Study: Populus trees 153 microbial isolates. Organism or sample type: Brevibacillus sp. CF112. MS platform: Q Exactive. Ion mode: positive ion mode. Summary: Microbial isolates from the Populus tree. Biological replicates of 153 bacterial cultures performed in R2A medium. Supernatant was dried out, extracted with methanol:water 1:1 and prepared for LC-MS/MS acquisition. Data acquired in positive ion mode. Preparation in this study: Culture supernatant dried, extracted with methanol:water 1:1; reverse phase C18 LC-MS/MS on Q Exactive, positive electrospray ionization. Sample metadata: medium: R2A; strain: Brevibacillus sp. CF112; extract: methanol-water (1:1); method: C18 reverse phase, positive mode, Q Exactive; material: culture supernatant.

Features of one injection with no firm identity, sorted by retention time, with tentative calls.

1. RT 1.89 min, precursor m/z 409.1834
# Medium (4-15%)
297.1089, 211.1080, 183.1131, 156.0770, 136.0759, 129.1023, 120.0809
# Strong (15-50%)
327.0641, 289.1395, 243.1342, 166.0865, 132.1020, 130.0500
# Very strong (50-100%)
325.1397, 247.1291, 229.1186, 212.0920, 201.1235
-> Ion C16H29N2O10+, likely [M+H]+ of C16H28N2O10; structure open. Confidence 0.76.
Assigned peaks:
- m/z 325.1397 C15H21N2O6+
- m/z 297.1089 C13H17N2O6+
- m/z 289.1395 C12H21N2O6+
- m/z 247.1291 C10H19N2O5+
- m/z 243.1342 C11H19N2O4+
- m/z 229.1186 C10H17N2O4+
- m/z 212.0920 C10H14NO4+
- m/z 211.1080 C10H15N2O3+
- m/z 201.1235 C9H17N2O3+
- m/z 183.1131 C9H15N2O2+
- m/z 166.0865 C9H12NO2+
- m/z 136.0759 C8H10NO+
- m/z 132.1020 C6H14NO2+
- m/z 130.0500 C5H8NO3+
- m/z 129.1023 C6H13N2O+

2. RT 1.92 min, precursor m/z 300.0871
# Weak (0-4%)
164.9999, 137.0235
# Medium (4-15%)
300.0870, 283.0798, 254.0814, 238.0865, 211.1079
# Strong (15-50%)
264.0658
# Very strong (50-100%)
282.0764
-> Tentative composition C16H14NO5+. Confidence 0.70.
Assigned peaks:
- m/z 300.0870 C16H14NO5+ precursor
- m/z 282.0764 C16H12NO4+
- m/z 264.0658 C16H10NO3+
- m/z 254.0814 C15H12NO3+
- m/z 238.0865 C15H12NO2+

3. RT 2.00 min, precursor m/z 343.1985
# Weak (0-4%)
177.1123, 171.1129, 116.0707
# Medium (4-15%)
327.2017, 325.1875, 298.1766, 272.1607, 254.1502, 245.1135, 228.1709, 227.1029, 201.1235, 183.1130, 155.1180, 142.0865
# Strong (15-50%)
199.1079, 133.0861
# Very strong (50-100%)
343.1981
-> Tentative composition C15H27N4O5+. This scan alone may not settle the call. Confidence 0.59.
Assigned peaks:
- m/z 343.1981 C15H27N4O5+ precursor
- m/z 325.1875 C15H25N4O4+
- m/z 298.1766 C14H24N3O4+
- m/z 272.1607 C12H22N3O4+
- m/z 254.1502 C12H20N3O3+
- m/z 245.1135 C10H17N2O5+
- m/z 228.1709 C11H22N3O2+
- m/z 227.1029 C10H15N2O4+
- m/z 201.1235 C9H17N2O3+
- m/z 199.1079 C9H15N2O3+
- m/z 183.1130 C9H15N2O2+
- m/z 177.1123 C8H17O4+
- m/z 171.1129 C8H15N2O2+
- m/z 155.1180 C8H15N2O+
- m/z 142.0865 C7H12NO2+
- m/z 133.0861 C6H13O3+
- m/z 116.0707 C5H10NO2+

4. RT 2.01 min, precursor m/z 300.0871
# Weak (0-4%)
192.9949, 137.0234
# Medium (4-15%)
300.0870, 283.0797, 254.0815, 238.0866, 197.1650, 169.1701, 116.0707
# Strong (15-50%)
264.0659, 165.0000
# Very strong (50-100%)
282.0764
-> Tentative composition C16H14NO5+. Confidence 0.70.
Assigned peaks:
- m/z 300.0870 C16H14NO5+ precursor
- m/z 282.0764 C16H12NO4+
- m/z 264.0659 C16H10NO3+
- m/z 254.0815 C15H12NO3+
- m/z 238.0866 C15H12NO2+

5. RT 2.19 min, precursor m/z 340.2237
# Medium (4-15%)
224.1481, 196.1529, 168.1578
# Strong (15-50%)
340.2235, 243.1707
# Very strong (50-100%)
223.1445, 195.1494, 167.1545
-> Tentative composition C17H30N3O4+. Confidence 0.78.
Assigned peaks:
- m/z 340.2235 C17H30N3O4+ precursor
- m/z 243.1707 C12H23N2O3+
- m/z 223.1445 C12H19N2O2+
- m/z 195.1494 C11H19N2O+
- m/z 167.1545 C10H19N2+

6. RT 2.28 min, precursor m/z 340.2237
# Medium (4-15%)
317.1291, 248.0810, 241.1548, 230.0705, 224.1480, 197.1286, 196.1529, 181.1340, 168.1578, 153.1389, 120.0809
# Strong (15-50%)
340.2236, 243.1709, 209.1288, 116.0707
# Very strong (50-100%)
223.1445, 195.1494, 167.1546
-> Tentative composition C17H30N3O4+. Confidence 0.78.
Assigned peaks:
- m/z 340.2236 C17H30N3O4+ precursor
- m/z 243.1709 C12H23N2O3+
- m/z 241.1548 C12H21N2O3+
- m/z 223.1445 C12H19N2O2+
- m/z 209.1288 C11H17N2O2+
- m/z 197.1286 C10H17N2O2+
- m/z 195.1494 C11H19N2O+
- m/z 181.1340 C10H17N2O+
- m/z 167.1546 C10H19N2+
- m/z 153.1389 C9H17N2+
- m/z 116.0707 C5H10NO2+

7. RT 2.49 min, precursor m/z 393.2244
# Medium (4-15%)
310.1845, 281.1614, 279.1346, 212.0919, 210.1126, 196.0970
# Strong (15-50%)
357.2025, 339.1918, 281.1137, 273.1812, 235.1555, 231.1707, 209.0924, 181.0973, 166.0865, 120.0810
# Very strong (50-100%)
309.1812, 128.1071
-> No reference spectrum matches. Ranked ion formulas (unconfirmed): C17H33N2O8+ 0.12. Precursor loses 2 H2O to 357.2025, 3 H2O to 339.1918, C6H10O5 to 231.1707. Low-mass fragments fit 128.1071 C7H14NO+.

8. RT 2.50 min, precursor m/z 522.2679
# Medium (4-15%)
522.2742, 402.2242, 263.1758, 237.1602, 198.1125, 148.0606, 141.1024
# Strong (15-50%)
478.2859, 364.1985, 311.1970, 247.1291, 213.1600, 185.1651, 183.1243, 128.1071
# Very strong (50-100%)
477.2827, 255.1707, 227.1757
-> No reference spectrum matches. No confident formula. Low-mass fragments fit 148.0606 C5H10NO4+, 141.1024 C7H13N2O+, 128.1071 C7H14NO+.

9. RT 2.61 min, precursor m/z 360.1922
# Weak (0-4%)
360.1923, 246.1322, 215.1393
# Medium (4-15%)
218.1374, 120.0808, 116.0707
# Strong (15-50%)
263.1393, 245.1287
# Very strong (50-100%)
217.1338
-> Likely Pro-Phe-Pro, O=C(NC(Cc1ccccc1)C(=O)N1CCCC1C(=O)O)C1CCCN1 or a close isomer (C19H25N3O4, [M+H]+). Class: Polypeptides. Confidence 0.73.
Assigned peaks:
- m/z 360.1923 C19H26N3O4+ precursor
- m/z 263.1393 C14H19N2O3+
- m/z 245.1287 C14H17N2O2+
- m/z 217.1338 C13H17N2O+
- m/z 116.0707 C5H10NO2+
Candidates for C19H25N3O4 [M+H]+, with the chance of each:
- Pro-Phe-Pro, O=C(NC(Cc1ccccc1)C(=O)N1CCCC1C(=O)O)C1CCCN1: 73%
- Phe-Pro-Pro, NC(Cc1ccccc1)C(=O)N1CCCC1C(=O)N1CCCC1C(=O)O: 8%
- something else: 19%

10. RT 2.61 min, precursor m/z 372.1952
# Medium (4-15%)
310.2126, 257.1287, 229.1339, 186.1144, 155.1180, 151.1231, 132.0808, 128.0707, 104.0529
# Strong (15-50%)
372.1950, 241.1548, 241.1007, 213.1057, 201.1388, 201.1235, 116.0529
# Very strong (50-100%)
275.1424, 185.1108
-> Ion C17H30N3O4S+, likely [M+H]+ of C17H29N3O4S; structure open. This scan alone may not settle the call. Confidence 0.76.
Assigned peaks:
- m/z 372.1950 C17H30N3O4S+ precursor
- m/z 310.2126 C16H28N3O3+
- m/z 275.1424 C12H23N2O3S+
- m/z 257.1287 C15H17N2O2+
- m/z 241.1548 C12H21N2O3+
- m/z 241.1007 C11H17N2O2S+
- m/z 229.1339 C14H17N2O+
- m/z 213.1057 C10H17N2OS+
- m/z 201.1388 C13H17N2+
- m/z 201.1235 C9H17N2O3+
- m/z 185.1108 C9H17N2S+
- m/z 155.1180 C8H15N2O+
- m/z 151.1231 C9H15N2+
- m/z 132.0808 C9H10N+
- m/z 128.0707 C6H10NO2+
- m/z 116.0529 C5H10NS+
- m/z 104.0529 C4H10NS+

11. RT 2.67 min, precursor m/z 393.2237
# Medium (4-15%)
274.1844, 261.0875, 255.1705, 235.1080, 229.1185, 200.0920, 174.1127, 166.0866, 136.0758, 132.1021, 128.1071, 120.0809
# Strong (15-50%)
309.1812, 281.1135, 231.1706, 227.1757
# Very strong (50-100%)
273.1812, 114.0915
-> Tentative composition C17H33N2O8+. This scan alone may not settle the call. Confidence 0.71.
Assigned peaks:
- m/z 309.1812 C16H25N2O4+
- m/z 273.1812 C13H25N2O4+
- m/z 255.1705 C13H23N2O3+
- m/z 231.1706 C11H23N2O3+
- m/z 229.1185 C10H17N2O4+
- m/z 227.1757 C12H23N2O2+
- m/z 200.0920 C9H14NO4+
- m/z 174.1127 C8H16NO3+
- m/z 166.0866 C9H12NO2+
- m/z 136.0758 C8H10NO+
- m/z 132.1021 C6H14NO2+
- m/z 128.1071 C7H14NO+
- m/z 114.0915 C6H12NO+

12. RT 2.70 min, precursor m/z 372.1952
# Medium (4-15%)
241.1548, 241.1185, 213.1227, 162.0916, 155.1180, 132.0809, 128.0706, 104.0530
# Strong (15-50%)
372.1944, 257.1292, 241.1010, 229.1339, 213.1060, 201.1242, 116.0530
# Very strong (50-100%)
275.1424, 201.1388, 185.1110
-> Tentative composition C17H30N3O4S+. This scan alone may not settle the call. Confidence 0.73.
Assigned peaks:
- m/z 372.1944 C17H30N3O4S+ precursor
- m/z 275.1424 C12H23N2O3S+
- m/z 257.1292 C15H17N2O2+
- m/z 241.1548 C12H21N2O3+
- m/z 241.1185 C11H17N2O4+
- m/z 241.1010 C11H17N2O2S+
- m/z 229.1339 C14H17N2O+
- m/z 213.1227 C10H17N2O3+
- m/z 213.1060 C10H17N2OS+
- m/z 201.1388 C13H17N2+
- m/z 201.1242 C9H17N2O3+
- m/z 185.1110 C9H17N2S+
- m/z 162.0916 C10H12NO+
- m/z 155.1180 C8H15N2O+
- m/z 132.0809 C9H10N+
- m/z 128.0706 C6H10NO2+
- m/z 116.0530 C5H10NS+
- m/z 104.0530 C4H10NS+

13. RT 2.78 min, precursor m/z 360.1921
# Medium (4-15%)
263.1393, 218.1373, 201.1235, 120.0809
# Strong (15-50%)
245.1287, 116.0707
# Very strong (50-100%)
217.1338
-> Likely Pro-Phe-Pro, O=C(NC(Cc1ccccc1)C(=O)N1CCCC1C(=O)O)C1CCCN1 or a close isomer (C19H25N3O4, [M+H]+). Class: Polypeptides. Confidence 0.73.
Assigned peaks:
- m/z 263.1393 C14H19N2O3+
- m/z 245.1287 C14H17N2O2+
- m/z 217.1338 C13H17N2O+
- m/z 201.1235 C9H17N2O3+
- m/z 116.0707 C5H10NO2+
Candidates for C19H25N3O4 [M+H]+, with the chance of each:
- Pro-Phe-Pro, O=C(NC(Cc1ccccc1)C(=O)N1CCCC1C(=O)O)C1CCCN1: 73%
- Phe-Pro-Pro, NC(Cc1ccccc1)C(=O)N1CCCC1C(=O)N1CCCC1C(=O)O: 8%
- something else: 19%

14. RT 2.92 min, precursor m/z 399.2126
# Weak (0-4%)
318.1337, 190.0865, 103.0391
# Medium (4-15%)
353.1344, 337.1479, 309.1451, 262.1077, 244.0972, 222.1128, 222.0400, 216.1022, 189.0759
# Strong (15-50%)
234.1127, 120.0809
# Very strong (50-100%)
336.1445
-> Tentative composition C19H31N2O7+. Confidence 0.55.
Assigned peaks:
- m/z 336.1445 C17H22NO6+
- m/z 309.1451 C15H21N2O5+
- m/z 234.1127 C13H16NO3+
- m/z 222.1128 C12H16NO3+
- m/z 216.1022 C13H14NO2+
- m/z 189.0759 C8H13O5+

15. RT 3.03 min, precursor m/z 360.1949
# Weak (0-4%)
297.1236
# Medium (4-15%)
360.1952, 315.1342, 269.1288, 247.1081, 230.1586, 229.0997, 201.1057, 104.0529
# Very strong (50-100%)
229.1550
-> [M+H]+ of C16H29N3O4S; a weak lead is Met-Pro-Ile, CCC(C)C(NC(=O)C1CCCN1C(=O)C(N)CCSC)C(=O)O or something close to it. Confidence 0.50.
Assigned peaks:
- m/z 360.1952 C16H30N3O4S+ precursor
- m/z 229.1550 C11H21N2O3+
- m/z 229.0997 C10H17N2O2S+
- m/z 201.1057 C9H17N2OS+
- m/z 104.0529 C4H10NS+

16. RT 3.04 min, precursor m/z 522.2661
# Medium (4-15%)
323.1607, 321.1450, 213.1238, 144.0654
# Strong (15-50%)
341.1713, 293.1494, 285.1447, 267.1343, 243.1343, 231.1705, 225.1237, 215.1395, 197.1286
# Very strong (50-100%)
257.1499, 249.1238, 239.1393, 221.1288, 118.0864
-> Tentative composition C22H40N3O11+. Confidence 0.67.
Assigned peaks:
- m/z 341.1713 C16H25N2O6+
- m/z 285.1447 C13H21N2O5+
- m/z 267.1343 C13H19N2O4+
- m/z 257.1499 C12H21N2O4+
- m/z 249.1238 C13H17N2O3+
- m/z 243.1343 C11H19N2O4+
- m/z 239.1393 C12H19N2O3+
- m/z 231.1705 C11H23N2O3+
- m/z 225.1237 C11H17N2O3+
- m/z 221.1288 C12H17N2O2+
- m/z 215.1395 C10H19N2O3+
- m/z 213.1238 C10H17N2O3+
- m/z 197.1286 C10H17N2O2+
- m/z 144.0654 C6H10NO3+
- m/z 118.0864 C5H12NO2+

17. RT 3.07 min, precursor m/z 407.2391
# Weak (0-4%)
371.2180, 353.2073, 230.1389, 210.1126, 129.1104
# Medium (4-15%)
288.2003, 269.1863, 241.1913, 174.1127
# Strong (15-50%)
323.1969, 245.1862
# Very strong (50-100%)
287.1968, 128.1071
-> Ion C18H35N2O8+, likely [M+H]+ of C18H34N2O8; structure open. Confidence 0.88.
Assigned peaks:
- m/z 323.1969 C17H27N2O4+
- m/z 287.1968 C14H27N2O4+
- m/z 269.1863 C14H25N2O3+
- m/z 245.1862 C12H25N2O3+
- m/z 241.1913 C13H25N2O2+
- m/z 174.1127 C8H16NO3+
- m/z 128.1071 C7H14NO+

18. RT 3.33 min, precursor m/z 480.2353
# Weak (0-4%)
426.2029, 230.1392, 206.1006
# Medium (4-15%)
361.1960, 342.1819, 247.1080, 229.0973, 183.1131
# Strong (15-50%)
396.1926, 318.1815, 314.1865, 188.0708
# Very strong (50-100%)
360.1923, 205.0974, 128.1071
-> Ion C23H34N3O8+, likely [M+H]+ of C23H33N3O8; structure open. Confidence 0.87.
Assigned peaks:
- m/z 396.1926 C22H26N3O4+
- m/z 360.1923 C19H26N3O4+
- m/z 342.1819 C19H24N3O3+
- m/z 318.1815 C17H24N3O3+
- m/z 314.1865 C18H24N3O2+
- m/z 247.1080 C13H15N2O3+
- m/z 229.0973 C13H13N2O2+
- m/z 205.0974 C11H13N2O2+
- m/z 188.0708 C11H10NO2+
- m/z 183.1131 C9H15N2O2+
- m/z 128.1071 C7H14NO+

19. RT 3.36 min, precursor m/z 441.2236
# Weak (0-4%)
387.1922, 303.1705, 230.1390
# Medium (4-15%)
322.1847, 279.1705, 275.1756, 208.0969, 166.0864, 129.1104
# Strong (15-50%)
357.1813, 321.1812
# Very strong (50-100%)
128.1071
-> Ion C21H33N2O8+, likely [M+H]+ of C21H32N2O8; structure open. Class: Carboxylic acids and derivatives. Confidence 0.87.
Assigned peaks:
- m/z 357.1813 C20H25N2O4+
- m/z 321.1812 C17H25N2O4+
- m/z 279.1705 C15H23N2O3+
- m/z 275.1756 C16H23N2O2+
- m/z 208.0969 C11H14NO3+
- m/z 166.0864 C9H12NO2+
- m/z 128.1071 C7H14NO+
Candidates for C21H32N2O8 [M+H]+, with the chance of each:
- CC(C)CC(NC1OC(CO)C(O)C(O)C1O)C(=O)NC(Cc1ccccc1)C(=O)O (in silico): 11%
- something else: 89%

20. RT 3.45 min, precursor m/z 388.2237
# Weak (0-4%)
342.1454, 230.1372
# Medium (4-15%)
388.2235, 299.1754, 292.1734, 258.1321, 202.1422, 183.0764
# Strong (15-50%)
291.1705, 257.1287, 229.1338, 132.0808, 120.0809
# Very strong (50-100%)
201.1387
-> Ion C21H30N3O4+, likely [M+H]+ of C21H29N3O4; structure open. Class: Carboxylic acids and derivatives. Confidence 0.87.
Assigned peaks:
- m/z 388.2235 C21H30N3O4+ precursor
- m/z 299.1754 C18H23N2O2+
- m/z 291.1705 C16H23N2O3+
- m/z 257.1287 C15H17N2O2+
- m/z 229.1338 C14H17N2O+
- m/z 201.1387 C13H17N2+
- m/z 183.0764 C8H11N2O3+
- m/z 132.0808 C9H10N+

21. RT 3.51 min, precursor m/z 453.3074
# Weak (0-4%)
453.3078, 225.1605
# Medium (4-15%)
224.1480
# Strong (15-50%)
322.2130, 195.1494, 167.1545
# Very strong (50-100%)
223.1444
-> Ion C23H41N4O5+, likely [M+H]+ of C23H40N4O5; structure open. Confidence 0.71.
Assigned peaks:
- m/z 453.3078 C23H41N4O5+ precursor
- m/z 322.2130 C17H28N3O3+
- m/z 223.1444 C12H19N2O2+
- m/z 195.1494 C11H19N2O+
- m/z 167.1545 C10H19N2+

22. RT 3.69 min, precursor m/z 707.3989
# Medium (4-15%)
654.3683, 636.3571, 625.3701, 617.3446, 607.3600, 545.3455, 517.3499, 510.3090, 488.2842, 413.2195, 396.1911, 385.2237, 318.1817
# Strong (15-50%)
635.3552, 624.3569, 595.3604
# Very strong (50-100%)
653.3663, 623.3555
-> Tentative composition C36H60NaO12+. Confidence 0.78.
Assigned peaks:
- m/z 545.3455 C30H50NaO7+
- m/z 517.3499 C29H50NaO6+
- m/z 385.2237 C20H33O7+

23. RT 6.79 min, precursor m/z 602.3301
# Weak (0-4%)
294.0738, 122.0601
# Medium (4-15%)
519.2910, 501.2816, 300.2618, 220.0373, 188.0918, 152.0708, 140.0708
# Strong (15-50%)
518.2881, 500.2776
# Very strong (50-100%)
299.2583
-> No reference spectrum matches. No confident formula. Low-mass fragments fit 152.0708 C8H10NO2+, 140.0708 C7H10NO2+.

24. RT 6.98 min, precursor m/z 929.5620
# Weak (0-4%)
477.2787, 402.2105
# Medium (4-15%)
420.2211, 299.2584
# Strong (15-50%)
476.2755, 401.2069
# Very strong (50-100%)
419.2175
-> A weak lead: PE O-16:0, C21H44NO7P, [2M+Na]+. Another ion of the same compound would help confirm this. Confidence 0.51.
Assigned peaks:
- m/z 476.2755 C21H44NNaO7P+

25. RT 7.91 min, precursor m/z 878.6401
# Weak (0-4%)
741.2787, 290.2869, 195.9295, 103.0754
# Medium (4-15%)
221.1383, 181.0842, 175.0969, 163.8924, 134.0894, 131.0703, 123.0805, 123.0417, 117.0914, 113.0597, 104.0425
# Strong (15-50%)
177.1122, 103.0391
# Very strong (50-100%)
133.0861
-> Tentative composition C43H92NO16+. Confidence 0.64.
Assigned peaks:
- m/z 221.1383 C10H21O5+
- m/z 177.1122 C8H17O4+
- m/z 175.0969 C8H15O4+
- m/z 133.0861 C6H13O3+
- m/z 131.0703 C6H11O3+
- m/z 123.0805 C8H11O+
- m/z 117.0914 C6H13O2+
- m/z 113.0597 C6H9O2+
- m/z 103.0391 C4H7O3+
Candidates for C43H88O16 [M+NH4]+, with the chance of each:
- CCCCCCCCCCCCCOCCOCCOCCOCCOCCOCCOCCOCCOCCOCCOCCOCCOCCOCCOCCO: 42%
- something else: 58%
